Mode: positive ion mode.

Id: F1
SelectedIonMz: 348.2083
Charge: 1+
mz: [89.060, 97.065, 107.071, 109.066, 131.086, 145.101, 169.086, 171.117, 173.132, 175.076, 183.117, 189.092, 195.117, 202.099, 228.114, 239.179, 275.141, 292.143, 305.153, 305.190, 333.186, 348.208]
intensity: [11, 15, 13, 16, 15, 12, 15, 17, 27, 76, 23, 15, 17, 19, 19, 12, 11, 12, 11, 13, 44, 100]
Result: Reads as calcium adduct ion (CaC18H32N2O2+). Elutes at 12.0 min.

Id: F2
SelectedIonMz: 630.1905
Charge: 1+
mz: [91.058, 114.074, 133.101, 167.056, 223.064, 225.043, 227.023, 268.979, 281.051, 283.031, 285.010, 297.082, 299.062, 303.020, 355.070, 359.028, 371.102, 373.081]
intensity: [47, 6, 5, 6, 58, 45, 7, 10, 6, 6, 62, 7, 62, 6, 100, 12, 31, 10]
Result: Reads as siloxane background ion. Elutes at 12.1 min.

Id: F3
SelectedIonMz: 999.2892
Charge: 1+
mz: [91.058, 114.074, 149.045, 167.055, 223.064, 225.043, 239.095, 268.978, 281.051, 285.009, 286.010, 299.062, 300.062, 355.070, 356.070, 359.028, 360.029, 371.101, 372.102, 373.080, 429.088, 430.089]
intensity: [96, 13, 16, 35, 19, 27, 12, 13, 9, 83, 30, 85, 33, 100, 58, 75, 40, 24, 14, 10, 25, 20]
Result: Reads as siloxane background ion. Elutes at 12.2 min.

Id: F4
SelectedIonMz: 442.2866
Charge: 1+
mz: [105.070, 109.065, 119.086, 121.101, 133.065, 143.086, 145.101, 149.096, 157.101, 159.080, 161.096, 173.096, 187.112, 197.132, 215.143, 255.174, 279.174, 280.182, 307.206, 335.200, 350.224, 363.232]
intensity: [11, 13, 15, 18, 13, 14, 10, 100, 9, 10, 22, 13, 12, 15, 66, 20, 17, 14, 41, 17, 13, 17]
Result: Small ions: 157.101 C12H13+, 143.086 C11H11+, 119.086 C9H11+, 109.065 C7H9O+, 105.070 C8H9+. Ranked ion formulas (unconfirmed): C27H41NO2P+ (100% of fragment height). Elutes at 12.0 min.

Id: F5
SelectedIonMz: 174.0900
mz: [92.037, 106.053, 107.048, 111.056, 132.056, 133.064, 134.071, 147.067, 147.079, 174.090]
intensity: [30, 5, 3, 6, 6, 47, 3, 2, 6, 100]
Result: Mass differences fit HCN to 147.079. Small ions: 147.067 C7H7N4+, 134.071 C7H8N3+, 132.056 C7H6N3+. Elutes at 12.2 min.

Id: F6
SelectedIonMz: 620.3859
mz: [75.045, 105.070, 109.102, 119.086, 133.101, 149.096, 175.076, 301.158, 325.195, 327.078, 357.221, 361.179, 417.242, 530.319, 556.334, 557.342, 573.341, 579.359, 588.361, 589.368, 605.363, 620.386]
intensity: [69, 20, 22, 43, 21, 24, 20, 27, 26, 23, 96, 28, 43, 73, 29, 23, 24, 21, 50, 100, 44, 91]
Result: Mass differences fit CH4O to 588.361. Small ions: 119.086 C9H11+, 109.102 C8H13+, 105.070 C8H9+. Elutes at 12.1 min.

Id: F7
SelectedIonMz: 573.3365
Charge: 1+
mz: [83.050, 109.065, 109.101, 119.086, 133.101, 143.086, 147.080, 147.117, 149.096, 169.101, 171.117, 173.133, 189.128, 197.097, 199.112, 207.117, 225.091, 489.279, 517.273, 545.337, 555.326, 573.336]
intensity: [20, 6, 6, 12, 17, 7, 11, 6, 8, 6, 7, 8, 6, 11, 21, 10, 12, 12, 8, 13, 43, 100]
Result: Mass differences fit H2O to 555.326. Small ions: 173.133 C13H17+, 171.117 C13H15+, 169.101 C13H13+, 147.117 C11H15+, 143.086 C11H11+, 119.086 C9H11+, 109.101 C8H13+, 109.065 C7H9O+. Elutes at 12.3 min.

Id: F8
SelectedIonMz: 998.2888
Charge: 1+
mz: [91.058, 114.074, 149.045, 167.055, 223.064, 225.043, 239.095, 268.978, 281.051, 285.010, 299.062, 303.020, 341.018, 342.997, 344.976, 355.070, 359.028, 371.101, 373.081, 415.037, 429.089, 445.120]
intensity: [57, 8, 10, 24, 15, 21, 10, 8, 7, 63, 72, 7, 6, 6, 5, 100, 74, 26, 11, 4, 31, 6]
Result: Reads as siloxane background ion. Elutes at 12.3 min.

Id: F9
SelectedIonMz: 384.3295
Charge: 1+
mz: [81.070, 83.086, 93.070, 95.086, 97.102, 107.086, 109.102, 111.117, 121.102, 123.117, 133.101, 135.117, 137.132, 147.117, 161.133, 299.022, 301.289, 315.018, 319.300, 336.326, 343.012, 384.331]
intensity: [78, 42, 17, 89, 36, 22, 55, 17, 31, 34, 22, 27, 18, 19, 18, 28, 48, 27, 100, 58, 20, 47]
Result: C23H46NOS+; most likely C23H45NOS as [M+H]+. No structure assigned. Elutes at 12.0 min.
Assigned peaks: m/z 81.070 C6H9+; m/z 83.086 C6H11+; m/z 93.070 C7H9+; m/z 95.086 C7H11+; m/z 97.102 C7H13+; m/z 107.086 C8H11+; m/z 109.102 C8H13+; m/z 111.117 C8H15+; m/z 123.117 C9H15+; m/z 135.117 C10H15+; m/z 137.132 C10H17+; m/z 147.117 C11H15+; m/z 161.133 C12H17+; m/z 301.289 C22H37+ loss of CH9NOS; m/z 319.300 C22H39O+ loss of CH7NS; m/z 336.326 C22H42NO+ loss of CH4S; m/z 384.331 C23H46NOS+ precursor

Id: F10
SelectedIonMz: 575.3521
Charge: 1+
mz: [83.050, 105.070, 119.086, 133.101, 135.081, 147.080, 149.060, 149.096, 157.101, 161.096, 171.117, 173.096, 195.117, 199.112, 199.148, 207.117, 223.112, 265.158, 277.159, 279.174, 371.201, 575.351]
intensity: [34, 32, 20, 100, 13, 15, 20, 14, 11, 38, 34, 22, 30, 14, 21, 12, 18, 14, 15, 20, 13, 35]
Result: Small ions: 171.117 C13H15+, 157.101 C12H13+, 119.086 C9H11+, 105.070 C8H9+. Elutes at 12.0 min.

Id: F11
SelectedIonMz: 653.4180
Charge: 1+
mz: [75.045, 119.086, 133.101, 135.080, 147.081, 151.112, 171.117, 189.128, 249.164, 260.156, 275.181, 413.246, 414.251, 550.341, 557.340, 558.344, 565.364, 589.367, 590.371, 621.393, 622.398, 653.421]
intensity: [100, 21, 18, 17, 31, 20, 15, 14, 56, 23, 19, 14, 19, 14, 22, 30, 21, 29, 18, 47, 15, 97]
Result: Mass differences fit CH4O to 621.393. Small ions: 171.117 C13H15+, 151.112 C10H15O+, 119.086 C9H11+. Elutes at 12.1 min.

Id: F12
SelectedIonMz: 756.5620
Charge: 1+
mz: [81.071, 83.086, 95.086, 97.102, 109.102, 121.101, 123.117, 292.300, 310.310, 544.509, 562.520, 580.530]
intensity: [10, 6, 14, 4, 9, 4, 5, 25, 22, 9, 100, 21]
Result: [M+H]+ of C42H77NO10; a weak lead is CCCCC=CCCCCCCCCC(O)C(=O)NC(COC1OC(C(=O)O)C(O)C(O)C1O)C(O)CCCCCCCCCC=CCCCCCC or something close to it. Likely class: Sphingolipids. Elutes at 12.2 min.
Ranked candidates for C42H77NO10 [M+H]+: CCCCC=CCCCCCCCCC(O)C(=O)NC(COC1OC(C(=O)O)C(O)C(O)C1O)C(O)CCCCCCCCCC=CCCCCCC 20%; none of these 80%
Assigned peaks: m/z 81.071 C6H9+; m/z 83.086 C6H11+; m/z 95.086 C7H11+; m/z 97.102 C7H13+; m/z 109.102 C8H13+; m/z 123.117 C9H15+; m/z 292.300 C20H38N+; m/z 310.310 C20H40NO+; m/z 544.509 C36H66NO2+; m/z 562.520 C36H68NO3+; m/z 580.530 C36H70NO4+

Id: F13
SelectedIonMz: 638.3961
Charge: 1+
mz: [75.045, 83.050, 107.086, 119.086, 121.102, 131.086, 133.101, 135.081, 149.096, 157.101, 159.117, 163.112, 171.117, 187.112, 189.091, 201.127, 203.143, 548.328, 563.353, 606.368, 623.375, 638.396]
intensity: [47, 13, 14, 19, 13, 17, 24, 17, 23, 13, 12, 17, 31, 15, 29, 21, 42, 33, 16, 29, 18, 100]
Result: Small ions: 171.117 C13H15+, 163.112 C11H15O+, 159.117 C12H15+, 131.086 C10H11+, 119.086 C9H11+, 107.086 C8H11+. Elutes at 12.0 min.

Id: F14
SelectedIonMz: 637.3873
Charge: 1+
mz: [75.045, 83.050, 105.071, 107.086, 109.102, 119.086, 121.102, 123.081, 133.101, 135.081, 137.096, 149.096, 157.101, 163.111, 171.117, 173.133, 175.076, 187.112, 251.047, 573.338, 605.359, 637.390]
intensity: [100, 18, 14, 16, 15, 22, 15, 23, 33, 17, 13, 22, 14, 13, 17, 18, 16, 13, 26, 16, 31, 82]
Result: Small ions: 173.133 C13H17+, 171.117 C13H15+, 163.111 C11H15O+, 157.101 C12H13+, 137.096 C9H13O+, 119.086 C9H11+, 109.102 C8H13+, 107.086 C8H11+. Elutes at 12.2 min.

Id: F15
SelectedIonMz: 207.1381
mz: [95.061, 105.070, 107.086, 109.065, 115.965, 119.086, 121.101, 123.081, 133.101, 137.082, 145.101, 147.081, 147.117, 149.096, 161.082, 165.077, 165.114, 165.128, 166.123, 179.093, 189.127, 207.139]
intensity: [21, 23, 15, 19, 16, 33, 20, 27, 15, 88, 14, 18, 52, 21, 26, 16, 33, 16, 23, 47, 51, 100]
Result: Ion formula C13H19O2+; adduct and structure open. Elutes at 12.3 min.
Assigned peaks: m/z 105.070 C8H9+; m/z 107.086 C8H11+; m/z 109.065 C7H9O+ loss of C6H10O; m/z 119.086 C9H11+ loss of C4H8O2; m/z 147.081 C10H11O+ loss of C3H8O; m/z 147.117 C11H15+ loss of C2H4O2; m/z 165.128 C11H17O+ loss of C2H2O; m/z 189.127 C13H17O+ loss of H2O; m/z 207.139 C13H19O2+ precursor

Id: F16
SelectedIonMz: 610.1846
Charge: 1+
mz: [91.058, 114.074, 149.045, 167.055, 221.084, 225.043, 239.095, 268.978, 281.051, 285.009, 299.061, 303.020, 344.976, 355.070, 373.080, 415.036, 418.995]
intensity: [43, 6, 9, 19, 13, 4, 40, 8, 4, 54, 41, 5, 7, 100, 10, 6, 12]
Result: Reads as siloxane background ion. Elutes at 12.1 min.

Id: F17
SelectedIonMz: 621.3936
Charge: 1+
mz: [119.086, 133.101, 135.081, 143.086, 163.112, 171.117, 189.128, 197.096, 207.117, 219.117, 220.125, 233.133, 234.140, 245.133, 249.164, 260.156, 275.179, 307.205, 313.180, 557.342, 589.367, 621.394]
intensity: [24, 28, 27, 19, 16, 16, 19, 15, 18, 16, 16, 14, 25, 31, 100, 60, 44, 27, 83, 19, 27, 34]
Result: Tentative composition C42H53O4+. Elutes at 12.0 min.
Assigned peaks: m/z 119.086 C9H11+; m/z 143.086 C11H11+; m/z 163.112 C11H15O+; m/z 171.117 C13H15+; m/z 189.128 C13H17O+; m/z 197.096 C14H13O+; m/z 207.117 C16H15+; m/z 219.117 C17H15+; m/z 220.125 C17H16+•; m/z 233.133 C18H17+; m/z 234.140 C18H18+•; m/z 245.133 C19H17+; m/z 249.164 C19H21+; m/z 260.156 C20H20+•; m/z 275.179 C21H23+; m/z 307.205 C22H27O+; m/z 313.180 C20H25O3+; m/z 557.342 C40H45O2+ loss of C2H8O2; m/z 589.367 C41H49O3+ loss of CH4O; m/z 621.394 C42H53O4+ precursor

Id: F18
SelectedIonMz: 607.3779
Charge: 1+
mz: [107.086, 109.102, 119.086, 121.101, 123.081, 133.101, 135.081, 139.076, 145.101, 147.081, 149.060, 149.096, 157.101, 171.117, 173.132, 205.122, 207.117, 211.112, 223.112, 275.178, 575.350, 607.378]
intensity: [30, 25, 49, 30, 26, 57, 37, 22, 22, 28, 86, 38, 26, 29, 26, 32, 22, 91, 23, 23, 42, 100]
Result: Ranked ion formulas (unconfirmed): C41H51O4+ (86% of fragment height); C33H55N2O6S+ (96% of fragment height). If right, neutral C41H50O4, [M+H]+. Assuming C41H51O4+: fragment formulas: 223.112 C16H15O+, 211.112 C15H15O+, 207.117 C16H15+, 205.122 C13H17O2+, 173.132 C13H17+, 171.117 C13H15+, 157.101 C12H13+, 149.060 C9H9O2+, 147.081 C10H11O+, 139.076 C8H11O2+, 119.086 C9H11+, 109.102 C8H13+, 107.086 C8H11+. Elutes at 12.1 min.

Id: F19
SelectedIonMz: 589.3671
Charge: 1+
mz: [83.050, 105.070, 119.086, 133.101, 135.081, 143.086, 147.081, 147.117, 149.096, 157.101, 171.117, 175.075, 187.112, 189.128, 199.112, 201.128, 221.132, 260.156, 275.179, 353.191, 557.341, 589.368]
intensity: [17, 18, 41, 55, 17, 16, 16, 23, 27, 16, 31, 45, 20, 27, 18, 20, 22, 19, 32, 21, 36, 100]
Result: Tentative composition C41H49O3+. Elutes at 12.0 min.
Assigned peaks: m/z 83.050 C5H7O+; m/z 105.070 C8H9+; m/z 119.086 C9H11+; m/z 143.086 C11H11+; m/z 147.081 C10H11O+; m/z 147.117 C11H15+; m/z 157.101 C12H13+; m/z 171.117 C13H15+; m/z 175.075 C11H11O2+; m/z 187.112 C13H15O+; m/z 189.128 C13H17O+; m/z 199.112 C14H15O+; m/z 201.128 C14H17O+; m/z 221.132 C17H17+; m/z 260.156 C20H20+•; m/z 275.179 C21H23+; m/z 353.191 C26H25O+; m/z 557.341 C40H45O2+ loss of CH4O; m/z 589.368 C41H49O3+ precursor

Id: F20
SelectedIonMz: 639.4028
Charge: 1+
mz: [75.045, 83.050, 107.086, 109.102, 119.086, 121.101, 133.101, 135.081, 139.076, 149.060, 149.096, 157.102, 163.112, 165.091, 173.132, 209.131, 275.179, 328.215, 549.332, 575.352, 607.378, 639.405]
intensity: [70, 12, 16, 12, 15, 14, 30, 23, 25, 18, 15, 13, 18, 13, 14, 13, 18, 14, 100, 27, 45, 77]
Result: Mass differences fit CH4O to 607.378. Small ions: 173.132 C13H17+, 163.112 C11H15O+, 139.076 C8H11O2+, 119.086 C9H11+, 109.102 C8H13+, 107.086 C8H11+, 83.050 C5H7O+. Elutes at 12.1 min.

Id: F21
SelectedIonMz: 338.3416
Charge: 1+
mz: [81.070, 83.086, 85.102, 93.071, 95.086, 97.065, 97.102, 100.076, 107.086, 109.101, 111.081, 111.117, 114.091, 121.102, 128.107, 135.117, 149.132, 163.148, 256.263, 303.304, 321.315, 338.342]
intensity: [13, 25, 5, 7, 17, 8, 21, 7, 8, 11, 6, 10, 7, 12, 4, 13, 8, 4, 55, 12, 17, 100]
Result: C22H44NO+; most likely C22H43NO as [M+H]+. No structure assigned. Elutes at 12.2 min.
Assigned peaks: m/z 81.070 C6H9+; m/z 83.086 C6H11+; m/z 85.102 C6H13+; m/z 93.071 C7H9+; m/z 95.086 C7H11+; m/z 97.065 C6H9O+; m/z 97.102 C7H13+; m/z 100.076 C5H10NO+; m/z 107.086 C8H11+; m/z 109.101 C8H13+; m/z 111.081 C7H11O+; m/z 111.117 C8H15+; m/z 114.091 C6H12NO+; m/z 128.107 C7H14NO+; m/z 135.117 C10H15+; m/z 149.132 C11H17+; m/z 163.148 C12H19+; m/z 256.263 C16H34NO+ loss of C6H10; m/z 321.315 C22H41O+ loss of NH3; m/z 338.342 C22H44NO+ precursor

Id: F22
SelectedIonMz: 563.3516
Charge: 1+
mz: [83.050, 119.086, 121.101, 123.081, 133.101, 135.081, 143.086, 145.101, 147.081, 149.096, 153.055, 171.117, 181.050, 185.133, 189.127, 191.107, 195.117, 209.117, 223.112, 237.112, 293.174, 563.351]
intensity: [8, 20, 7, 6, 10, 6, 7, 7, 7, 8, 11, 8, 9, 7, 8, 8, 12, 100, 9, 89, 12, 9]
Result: Small ions: 171.117 C13H15+, 153.055 C8H9O3+, 143.086 C11H11+, 119.086 C9H11+, 83.050 C5H7O+. Elutes at 12.1 min.

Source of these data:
Species named by the depositors: Bacillariophyta
MS platform: Q Exactive
Preparation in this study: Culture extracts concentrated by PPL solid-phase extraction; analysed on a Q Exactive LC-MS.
Extract: PPL solid-phase extraction
Data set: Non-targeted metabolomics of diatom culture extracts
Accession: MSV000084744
